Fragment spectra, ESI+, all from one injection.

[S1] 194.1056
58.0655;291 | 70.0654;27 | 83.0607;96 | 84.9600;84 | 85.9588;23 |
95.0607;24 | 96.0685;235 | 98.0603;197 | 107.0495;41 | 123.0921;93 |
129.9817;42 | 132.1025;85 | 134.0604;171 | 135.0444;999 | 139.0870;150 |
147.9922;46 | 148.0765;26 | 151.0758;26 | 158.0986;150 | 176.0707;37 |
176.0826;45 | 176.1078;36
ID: Low-mass fragments fit 139.0870 C7H11N2O+, 123.0921 C7H11N2+, 83.0607 C4H7N2+, 58.0655 C3H8N+. No formula scored well. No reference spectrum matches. RT 9.1 min.

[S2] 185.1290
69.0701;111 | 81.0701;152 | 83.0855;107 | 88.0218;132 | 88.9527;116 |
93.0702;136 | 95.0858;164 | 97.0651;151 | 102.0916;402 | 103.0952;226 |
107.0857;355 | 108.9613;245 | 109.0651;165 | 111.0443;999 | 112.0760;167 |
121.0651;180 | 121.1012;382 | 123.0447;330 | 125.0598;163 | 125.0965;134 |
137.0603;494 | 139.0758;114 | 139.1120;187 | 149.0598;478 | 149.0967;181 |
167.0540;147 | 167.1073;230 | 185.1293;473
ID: Tentative composition C9H17N2O2+. RT 9.1 min.
Peaks: 69.0701 = C5H9+ | 81.0701 = C6H9+ | 83.0855 = C6H11+ | 93.0702 = C7H9+ (C2H8N2O2 lost) | 95.0858 = C7H11+ (C2H6N2O2 lost) | 97.0651 = C6H9O+ (C3H8N2O lost) | 102.0916 = C5H12NO+ (C4H5NO lost) | 107.0857 = C8H11+ (CH6N2O2 lost) | 109.0651 = C7H9O+ (C2H8N2O lost) | 111.0443 = C6H7O2+ (C3H10N2 lost) | 112.0760 = C6H10NO+ (C3H7NO lost) | 121.0651 = C8H9O+ (CH8N2O lost) | 125.0598 = C7H9O2+ (C2H8N2 lost) | 125.0965 = C8H13O+ (CH4N2O lost) | 139.0758 = C8H11O2+ (CH6N2 lost) | 185.1293 = precursor

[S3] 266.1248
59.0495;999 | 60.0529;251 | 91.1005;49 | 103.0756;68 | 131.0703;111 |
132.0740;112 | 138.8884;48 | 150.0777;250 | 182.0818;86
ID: Ion C11H16N5O3+, likely [M+H]+ of C11H15N5O3; structure open. A better scan would help confirm this. RT 9.1 min.
Candidates for C11H15N5O3 [M+H]+, with the chance of each: 0.18 N6-Methyl-deoxyadenosine, CNc1ncnc2c1ncn2C1CC(O)C(CO)O1 | 0.82 none of these
Peaks: 59.0495 = C3H7O+ | 103.0756 = C5H11O2+ | 131.0703 = C6H11O3+ | 150.0777 = C6H8N5+ | 182.0818 = C9H12NO3+ (C2H4N4 lost)

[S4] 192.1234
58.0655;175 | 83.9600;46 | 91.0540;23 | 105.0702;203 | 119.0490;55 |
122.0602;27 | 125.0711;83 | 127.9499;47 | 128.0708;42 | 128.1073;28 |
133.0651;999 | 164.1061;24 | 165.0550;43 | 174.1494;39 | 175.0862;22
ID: Tentative composition C8H18NO4+. The call may need more than this one scan. RT 9.2 min.

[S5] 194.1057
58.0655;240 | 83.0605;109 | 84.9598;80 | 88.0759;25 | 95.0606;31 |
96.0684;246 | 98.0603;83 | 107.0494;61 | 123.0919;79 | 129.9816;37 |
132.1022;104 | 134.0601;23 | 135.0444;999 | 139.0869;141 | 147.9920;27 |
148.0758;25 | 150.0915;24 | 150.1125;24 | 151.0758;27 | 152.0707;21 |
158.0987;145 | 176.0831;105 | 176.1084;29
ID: Low-mass fragments fit 139.0869 C7H11N2O+, 123.0919 C7H11N2+, 83.0605 C4H7N2+, 58.0655 C3H8N+. No formula scored well. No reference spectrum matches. RT 9.2 min.

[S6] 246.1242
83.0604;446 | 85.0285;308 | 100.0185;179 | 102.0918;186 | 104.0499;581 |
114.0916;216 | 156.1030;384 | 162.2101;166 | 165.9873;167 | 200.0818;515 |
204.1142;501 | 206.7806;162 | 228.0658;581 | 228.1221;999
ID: Neutral losses: C2H2O to 204.1142, C2H6O to 200.0818. Low-mass fragments fit 114.0916 C6H12NO+, 104.0499 C7H6N+, 102.0918 C5H12NO+, 85.0285 C4H5O2+, 83.0604 C4H7N2+. No formula scored well. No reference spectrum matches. RT 9.2 min.

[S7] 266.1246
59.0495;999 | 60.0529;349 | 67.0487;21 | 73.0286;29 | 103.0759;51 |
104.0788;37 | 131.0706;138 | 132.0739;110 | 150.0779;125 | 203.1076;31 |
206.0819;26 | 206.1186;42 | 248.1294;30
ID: Low-mass fragments fit 150.0779 C6H8N5+, 131.0706 C6H11O3+, 103.0759 C5H11O2+, 59.0495 C3H7O+. No formula scored well. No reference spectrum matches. RT 9.2 min.

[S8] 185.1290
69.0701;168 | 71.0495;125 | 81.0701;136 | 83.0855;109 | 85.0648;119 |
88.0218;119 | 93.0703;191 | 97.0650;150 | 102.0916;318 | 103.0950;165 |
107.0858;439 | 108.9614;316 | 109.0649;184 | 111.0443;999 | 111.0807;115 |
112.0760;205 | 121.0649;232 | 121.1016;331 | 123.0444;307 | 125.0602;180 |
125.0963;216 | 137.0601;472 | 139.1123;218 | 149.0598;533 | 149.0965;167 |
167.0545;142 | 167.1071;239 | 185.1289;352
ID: Tentative composition C9H17N2O2+. RT 9.2 min.
Peaks: 69.0701 = C5H9+ | 71.0495 = C4H7O+ | 81.0701 = C6H9+ | 83.0855 = C6H11+ | 85.0648 = C5H9O+ | 93.0703 = C7H9+ (C2H8N2O2 lost) | 97.0650 = C6H9O+ (C3H8N2O lost) | 102.0916 = C5H12NO+ (C4H5NO lost) | 107.0858 = C8H11+ (CH6N2O2 lost) | 109.0649 = C7H9O+ (C2H8N2O lost) | 111.0443 = C6H7O2+ (C3H10N2 lost) | 111.0807 = C7H11O+ (C2H6N2O lost) | 112.0760 = C6H10NO+ (C3H7NO lost) | 121.0649 = C8H9O+ (CH8N2O lost) | 125.0602 = C7H9O2+ (C2H8N2 lost) | 125.0963 = C8H13O+ (CH4N2O lost) | 185.1289 = precursor

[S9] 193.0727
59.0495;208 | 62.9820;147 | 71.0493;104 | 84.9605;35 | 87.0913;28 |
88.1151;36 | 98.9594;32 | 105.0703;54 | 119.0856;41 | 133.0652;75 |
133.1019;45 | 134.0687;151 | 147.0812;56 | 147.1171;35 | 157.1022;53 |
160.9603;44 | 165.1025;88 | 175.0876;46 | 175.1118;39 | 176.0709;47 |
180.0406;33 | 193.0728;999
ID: Low-mass fragments fit 119.0856 C9H11+, 71.0493 C4H7O+, 59.0495 C3H7O+. No formula scored well. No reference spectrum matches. RT 9.2 min.

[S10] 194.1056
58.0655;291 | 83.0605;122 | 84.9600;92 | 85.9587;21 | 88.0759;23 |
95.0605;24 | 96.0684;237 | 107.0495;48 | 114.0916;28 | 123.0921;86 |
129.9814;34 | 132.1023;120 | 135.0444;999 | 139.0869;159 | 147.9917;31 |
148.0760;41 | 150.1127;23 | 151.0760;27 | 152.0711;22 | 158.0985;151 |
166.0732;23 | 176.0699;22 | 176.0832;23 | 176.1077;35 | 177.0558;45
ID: Low-mass fragments fit 139.0869 C7H11N2O+, 123.0921 C7H11N2+, 83.0605 C4H7N2+, 58.0655 C3H8N+. No formula scored well. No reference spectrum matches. RT 9.2 min.

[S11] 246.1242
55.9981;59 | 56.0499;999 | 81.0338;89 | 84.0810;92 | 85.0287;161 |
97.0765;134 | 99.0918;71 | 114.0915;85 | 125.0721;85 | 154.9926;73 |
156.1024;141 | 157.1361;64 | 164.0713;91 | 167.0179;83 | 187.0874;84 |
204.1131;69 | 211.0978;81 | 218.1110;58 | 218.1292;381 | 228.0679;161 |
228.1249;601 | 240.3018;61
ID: Neutral losses: CO to 218.1292. Low-mass fragments fit 156.1024 C8H14NO2+, 114.0915 C6H12NO+, 99.0918 C5H11N2+, 97.0765 C5H9N2+, 85.0287 C4H5O2+, 84.0810 C5H10N+, 81.0338 C5H5O+, 56.0499 C3H6N+. No formula scored well. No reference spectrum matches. RT 9.3 min.

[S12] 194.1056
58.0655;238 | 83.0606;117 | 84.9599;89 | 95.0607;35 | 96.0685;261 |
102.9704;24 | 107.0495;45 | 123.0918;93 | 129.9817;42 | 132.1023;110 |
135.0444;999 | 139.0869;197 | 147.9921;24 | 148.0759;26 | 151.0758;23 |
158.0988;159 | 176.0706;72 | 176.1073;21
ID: Low-mass fragments fit 139.0869 C7H11N2O+, 123.0918 C7H11N2+, 83.0606 C4H7N2+, 58.0655 C3H8N+. No formula scored well. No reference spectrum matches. RT 9.3 min.

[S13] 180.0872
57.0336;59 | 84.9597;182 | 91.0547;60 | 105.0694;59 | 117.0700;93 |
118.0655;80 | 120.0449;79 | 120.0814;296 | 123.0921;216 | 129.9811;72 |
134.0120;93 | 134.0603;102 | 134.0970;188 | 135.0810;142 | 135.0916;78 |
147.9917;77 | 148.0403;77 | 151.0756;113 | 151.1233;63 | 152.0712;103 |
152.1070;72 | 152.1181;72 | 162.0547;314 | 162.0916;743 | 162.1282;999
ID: Low-mass fragments fit 57.0336 C3H5O+. No formula scored well. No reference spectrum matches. RT 9.3 min.

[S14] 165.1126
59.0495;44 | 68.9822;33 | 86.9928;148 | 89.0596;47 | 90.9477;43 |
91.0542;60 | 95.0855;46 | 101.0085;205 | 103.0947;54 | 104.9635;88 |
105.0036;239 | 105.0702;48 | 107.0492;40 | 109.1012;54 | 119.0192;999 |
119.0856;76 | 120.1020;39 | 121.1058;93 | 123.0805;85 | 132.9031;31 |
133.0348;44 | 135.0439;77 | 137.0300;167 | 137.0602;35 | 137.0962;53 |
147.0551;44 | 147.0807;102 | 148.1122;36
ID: Tentative composition C7H17O4+. A better scan would help confirm this. Much of the strong signal is not assigned to this ion. RT 9.3 min.

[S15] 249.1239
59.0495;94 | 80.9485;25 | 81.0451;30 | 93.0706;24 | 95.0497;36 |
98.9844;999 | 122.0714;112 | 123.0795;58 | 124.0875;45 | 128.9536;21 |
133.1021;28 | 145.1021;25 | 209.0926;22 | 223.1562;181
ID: Low-mass fragments fit 59.0495 C3H7O+. No formula scored well. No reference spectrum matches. RT 9.3 min.

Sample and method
Instrument: Q Exactive
Preparation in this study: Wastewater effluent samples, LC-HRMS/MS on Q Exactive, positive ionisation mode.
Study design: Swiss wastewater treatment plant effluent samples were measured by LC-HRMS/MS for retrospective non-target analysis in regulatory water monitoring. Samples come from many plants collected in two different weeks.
Material: wastewater effluent
Method: positive mode LC-MS/MS Q Exactive
Dataset: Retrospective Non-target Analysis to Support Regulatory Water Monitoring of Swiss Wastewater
